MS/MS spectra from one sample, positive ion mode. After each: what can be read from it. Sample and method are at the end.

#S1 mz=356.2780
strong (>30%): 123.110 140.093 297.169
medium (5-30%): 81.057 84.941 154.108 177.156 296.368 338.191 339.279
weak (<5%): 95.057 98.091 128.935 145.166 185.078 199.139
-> Ion formula C20H38NO4+; adduct and structure open. A better scan would help confirm this. Much of the strong signal is not assigned to this ion. It comes off at 4.1 min.

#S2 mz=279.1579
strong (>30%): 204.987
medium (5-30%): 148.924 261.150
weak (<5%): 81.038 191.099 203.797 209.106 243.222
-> Ion formula probably C16H23O4+. A better scan would help confirm this. Much of the strong signal is not assigned to this ion. It comes off at 4.3 min.

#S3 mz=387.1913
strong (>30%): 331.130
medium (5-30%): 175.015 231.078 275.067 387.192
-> Tentative formulas, best first: C19H32O6P+ (score 0.54, explains 100%). Top candidate: [M+H]+ of C19H31O6P. Assuming C19H32O6P+: main product ions: 331.130 C15H24O6P+, 275.067 C11H16O6P+, 231.078 C10H16O4P+, 175.015 C6H8O4P+. Losses from the precursor: C4H8 to 331.130. It comes off at 4.0 min.

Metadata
Organism: Homo sapiens
Instrument: LTQ Velos ETD
This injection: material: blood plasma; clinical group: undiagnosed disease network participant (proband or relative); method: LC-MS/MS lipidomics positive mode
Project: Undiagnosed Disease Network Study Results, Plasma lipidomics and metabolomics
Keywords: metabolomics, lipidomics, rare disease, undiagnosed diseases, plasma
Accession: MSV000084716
